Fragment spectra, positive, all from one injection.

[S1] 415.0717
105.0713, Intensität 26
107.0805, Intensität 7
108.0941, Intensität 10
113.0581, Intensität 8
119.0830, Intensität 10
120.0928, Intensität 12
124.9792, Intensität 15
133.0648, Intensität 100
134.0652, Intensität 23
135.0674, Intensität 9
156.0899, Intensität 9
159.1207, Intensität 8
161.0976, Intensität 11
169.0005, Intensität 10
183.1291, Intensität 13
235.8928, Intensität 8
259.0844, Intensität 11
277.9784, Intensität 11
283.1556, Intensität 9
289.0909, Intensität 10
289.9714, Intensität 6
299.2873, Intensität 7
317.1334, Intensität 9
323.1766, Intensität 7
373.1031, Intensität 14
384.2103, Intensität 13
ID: Ion formula probably C23H21Cl2OS+. This scan alone may not settle the call. Eluted at 338 s.
Candidates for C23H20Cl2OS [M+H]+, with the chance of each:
  Cc1ccc(C(=O)CC(Sc2ccc(Cl)cc2)c2ccc(Cl)cc2)cc1C, p=0.34
  something else, p=0.66

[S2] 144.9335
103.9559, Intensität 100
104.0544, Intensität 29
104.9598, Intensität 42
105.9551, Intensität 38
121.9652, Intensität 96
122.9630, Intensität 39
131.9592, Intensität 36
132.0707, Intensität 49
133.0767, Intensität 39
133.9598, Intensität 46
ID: Likely inorganic or metal-containing ion. This scan alone may not settle the call. Eluted at 506 s.

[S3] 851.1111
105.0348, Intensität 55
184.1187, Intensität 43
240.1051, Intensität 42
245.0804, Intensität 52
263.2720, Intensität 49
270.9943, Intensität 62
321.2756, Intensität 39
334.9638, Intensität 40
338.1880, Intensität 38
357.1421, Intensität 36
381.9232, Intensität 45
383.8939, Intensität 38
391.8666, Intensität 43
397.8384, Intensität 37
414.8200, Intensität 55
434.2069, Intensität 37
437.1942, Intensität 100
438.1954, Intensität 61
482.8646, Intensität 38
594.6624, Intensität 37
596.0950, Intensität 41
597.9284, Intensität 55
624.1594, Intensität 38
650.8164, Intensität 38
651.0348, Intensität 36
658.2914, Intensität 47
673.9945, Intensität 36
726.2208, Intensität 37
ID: Ion formula probably C46H40Cl4NaO2S2+. This ion alone may not settle the call. Eluted at 346 s.

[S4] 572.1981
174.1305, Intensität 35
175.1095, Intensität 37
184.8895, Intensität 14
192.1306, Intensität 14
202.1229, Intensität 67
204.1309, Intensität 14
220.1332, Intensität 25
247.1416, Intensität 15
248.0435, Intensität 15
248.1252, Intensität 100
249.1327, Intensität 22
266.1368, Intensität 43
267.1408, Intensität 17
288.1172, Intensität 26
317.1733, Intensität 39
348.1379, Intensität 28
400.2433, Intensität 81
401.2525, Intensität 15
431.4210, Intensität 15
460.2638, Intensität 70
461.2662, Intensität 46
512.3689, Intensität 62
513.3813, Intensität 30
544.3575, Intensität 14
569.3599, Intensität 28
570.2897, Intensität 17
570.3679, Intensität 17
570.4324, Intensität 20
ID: Ion formula probably C25H34NO14+. This scan alone may not settle the call. Some main peaks are unassigned, so the spectrum may be mixed. Eluted at 488 s.

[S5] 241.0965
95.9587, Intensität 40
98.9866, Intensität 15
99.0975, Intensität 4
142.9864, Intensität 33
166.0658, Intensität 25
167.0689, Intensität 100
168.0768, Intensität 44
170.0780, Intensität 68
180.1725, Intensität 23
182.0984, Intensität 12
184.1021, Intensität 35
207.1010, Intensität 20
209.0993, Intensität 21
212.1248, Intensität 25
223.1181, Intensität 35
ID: Mass differences fit C2H5NO2 to 166.0658. C14H13N2O2+; most likely C14H12N2O2 as [M+H]+. No structure assigned. Some main peaks are unassigned, so the spectrum may be mixed. Eluted at 333 s.

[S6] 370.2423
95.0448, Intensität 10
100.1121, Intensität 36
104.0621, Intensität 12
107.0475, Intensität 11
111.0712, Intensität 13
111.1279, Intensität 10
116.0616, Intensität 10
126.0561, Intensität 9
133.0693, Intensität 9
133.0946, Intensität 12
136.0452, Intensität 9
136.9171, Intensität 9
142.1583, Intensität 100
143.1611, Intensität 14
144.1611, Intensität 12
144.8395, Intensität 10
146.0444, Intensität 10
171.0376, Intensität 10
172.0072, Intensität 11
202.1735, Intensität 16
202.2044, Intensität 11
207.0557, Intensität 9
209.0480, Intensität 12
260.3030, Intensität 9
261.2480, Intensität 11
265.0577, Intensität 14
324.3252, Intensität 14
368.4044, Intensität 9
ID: Small ions: 142.1583 C9H20N+, 100.1121 C6H14N+. No confident formula. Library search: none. Eluted at 368 s.

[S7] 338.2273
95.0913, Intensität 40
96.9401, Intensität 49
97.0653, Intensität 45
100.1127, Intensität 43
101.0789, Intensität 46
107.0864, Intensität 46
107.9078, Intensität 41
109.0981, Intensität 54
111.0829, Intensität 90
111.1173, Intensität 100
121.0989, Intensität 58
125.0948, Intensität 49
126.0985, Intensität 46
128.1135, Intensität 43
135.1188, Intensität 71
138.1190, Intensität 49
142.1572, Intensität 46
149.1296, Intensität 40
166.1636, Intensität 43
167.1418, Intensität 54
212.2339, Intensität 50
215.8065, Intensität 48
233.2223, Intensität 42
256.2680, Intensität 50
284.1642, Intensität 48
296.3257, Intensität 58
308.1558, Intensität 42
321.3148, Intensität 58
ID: Small ions: 135.1188 C10H15+, 111.1173 C8H15+, 107.0864 C8H11+. No confident formula. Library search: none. Eluted at 496 s.

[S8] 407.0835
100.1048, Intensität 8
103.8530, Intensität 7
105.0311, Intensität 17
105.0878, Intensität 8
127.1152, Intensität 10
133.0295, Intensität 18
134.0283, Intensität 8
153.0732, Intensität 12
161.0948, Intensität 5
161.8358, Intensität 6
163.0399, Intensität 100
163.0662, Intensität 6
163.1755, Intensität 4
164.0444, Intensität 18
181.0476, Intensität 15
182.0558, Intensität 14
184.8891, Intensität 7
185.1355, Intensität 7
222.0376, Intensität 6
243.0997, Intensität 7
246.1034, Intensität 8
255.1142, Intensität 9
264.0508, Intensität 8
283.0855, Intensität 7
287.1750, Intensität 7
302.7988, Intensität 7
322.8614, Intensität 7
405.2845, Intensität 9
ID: Tentative formulas, best first: C16H15N4O9+ (60% of fragment height). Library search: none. Eluted at 428 s.

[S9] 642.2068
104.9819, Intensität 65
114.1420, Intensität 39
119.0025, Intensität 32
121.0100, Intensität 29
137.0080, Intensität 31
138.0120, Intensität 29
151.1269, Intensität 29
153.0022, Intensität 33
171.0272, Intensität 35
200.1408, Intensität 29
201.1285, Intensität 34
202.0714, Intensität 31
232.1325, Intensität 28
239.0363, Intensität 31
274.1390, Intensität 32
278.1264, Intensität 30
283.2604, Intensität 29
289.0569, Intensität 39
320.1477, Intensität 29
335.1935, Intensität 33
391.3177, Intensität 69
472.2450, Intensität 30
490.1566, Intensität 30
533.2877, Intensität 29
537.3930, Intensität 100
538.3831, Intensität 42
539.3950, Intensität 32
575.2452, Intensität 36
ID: Ion formula probably C28H36NO16+. This scan alone may not settle the call. Eluted at 477 s.

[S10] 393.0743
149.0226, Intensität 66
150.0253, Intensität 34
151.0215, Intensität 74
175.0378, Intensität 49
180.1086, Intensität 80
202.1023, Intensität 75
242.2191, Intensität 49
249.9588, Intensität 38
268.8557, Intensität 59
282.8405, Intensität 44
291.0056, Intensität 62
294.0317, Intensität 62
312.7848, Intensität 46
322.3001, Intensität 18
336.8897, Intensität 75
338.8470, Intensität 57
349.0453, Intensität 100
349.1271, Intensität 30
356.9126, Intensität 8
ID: Ion formula probably C20H14ClN4O3+. This scan alone may not settle the call. Eluted at 203 s.

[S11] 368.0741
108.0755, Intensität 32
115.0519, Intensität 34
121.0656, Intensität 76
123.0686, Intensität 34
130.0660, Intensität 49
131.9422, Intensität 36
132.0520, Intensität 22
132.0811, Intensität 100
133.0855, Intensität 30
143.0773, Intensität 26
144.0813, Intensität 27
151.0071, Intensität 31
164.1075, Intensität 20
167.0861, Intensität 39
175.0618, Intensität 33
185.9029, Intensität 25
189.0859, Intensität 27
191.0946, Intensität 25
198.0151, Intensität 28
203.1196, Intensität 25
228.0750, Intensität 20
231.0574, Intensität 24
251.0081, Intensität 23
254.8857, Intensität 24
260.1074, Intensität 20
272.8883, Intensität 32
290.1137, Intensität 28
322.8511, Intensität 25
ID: Tentative formulas, best first: C15H18N3O4S2+ (82% of fragment height). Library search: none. Eluted at 220 s.

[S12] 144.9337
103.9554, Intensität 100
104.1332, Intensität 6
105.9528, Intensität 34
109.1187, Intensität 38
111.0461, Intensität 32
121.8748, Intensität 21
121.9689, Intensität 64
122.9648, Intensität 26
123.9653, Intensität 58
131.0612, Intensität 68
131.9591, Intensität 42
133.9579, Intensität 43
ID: Likely inorganic or metal-containing ion. Eluted at 543 s.

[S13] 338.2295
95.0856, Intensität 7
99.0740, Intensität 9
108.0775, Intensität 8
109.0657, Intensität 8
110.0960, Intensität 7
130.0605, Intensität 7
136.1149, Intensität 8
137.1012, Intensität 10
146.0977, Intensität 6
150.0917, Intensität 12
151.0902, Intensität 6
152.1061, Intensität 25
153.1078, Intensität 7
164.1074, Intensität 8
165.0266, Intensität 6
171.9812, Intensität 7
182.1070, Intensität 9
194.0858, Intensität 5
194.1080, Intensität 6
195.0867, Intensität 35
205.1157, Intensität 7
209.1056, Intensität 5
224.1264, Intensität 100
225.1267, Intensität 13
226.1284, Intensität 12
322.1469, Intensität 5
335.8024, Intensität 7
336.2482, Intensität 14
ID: Ion formula probably C19H32NO4+. Eluted at 424 s.

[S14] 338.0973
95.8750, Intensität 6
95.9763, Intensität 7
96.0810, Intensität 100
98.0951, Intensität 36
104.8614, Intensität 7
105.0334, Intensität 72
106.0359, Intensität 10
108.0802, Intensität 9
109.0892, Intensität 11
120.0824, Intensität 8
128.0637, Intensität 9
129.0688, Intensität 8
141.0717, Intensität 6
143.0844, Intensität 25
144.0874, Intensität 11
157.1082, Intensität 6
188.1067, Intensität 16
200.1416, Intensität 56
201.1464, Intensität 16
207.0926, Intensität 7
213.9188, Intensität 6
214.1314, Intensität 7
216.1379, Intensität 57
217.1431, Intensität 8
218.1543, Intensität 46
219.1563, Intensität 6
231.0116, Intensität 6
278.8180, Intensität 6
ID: Small ions: 98.0951 C6H12N+. Tentative formulas, best first: C17H21ClNO2S+ (83% of fragment height); C15H20N3O2S2+ (87% of fragment height). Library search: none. Eluted at 250 s.

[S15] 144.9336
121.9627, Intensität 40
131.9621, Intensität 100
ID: Likely inorganic or metal-containing ion. This scan alone may not settle the call. Eluted at 471 s.

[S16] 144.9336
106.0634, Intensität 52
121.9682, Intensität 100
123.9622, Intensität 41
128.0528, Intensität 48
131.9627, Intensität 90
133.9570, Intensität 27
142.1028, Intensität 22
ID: Likely inorganic or metal-containing ion. This scan alone may not settle the call. Eluted at 477 s.

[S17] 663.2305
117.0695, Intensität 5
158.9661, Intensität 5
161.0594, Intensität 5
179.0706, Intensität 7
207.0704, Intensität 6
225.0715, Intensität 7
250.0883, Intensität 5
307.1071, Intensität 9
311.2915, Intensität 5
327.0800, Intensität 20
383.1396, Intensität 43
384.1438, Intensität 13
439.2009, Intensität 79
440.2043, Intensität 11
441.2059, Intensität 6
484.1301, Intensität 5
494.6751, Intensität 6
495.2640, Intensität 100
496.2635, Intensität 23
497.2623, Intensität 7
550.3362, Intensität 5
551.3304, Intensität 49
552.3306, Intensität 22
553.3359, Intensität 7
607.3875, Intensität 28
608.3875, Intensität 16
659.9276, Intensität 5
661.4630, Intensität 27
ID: No confident formula. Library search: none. Eluted at 520 s.

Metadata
Instrument: maXis
Material: natural product library compound MLS001140379
Method: Bruker maXis qTOF, positive ESI, C18 reversed phase LC-MS/MS
Run type: standard
Data set: NIH Natural Products Library
MassIVE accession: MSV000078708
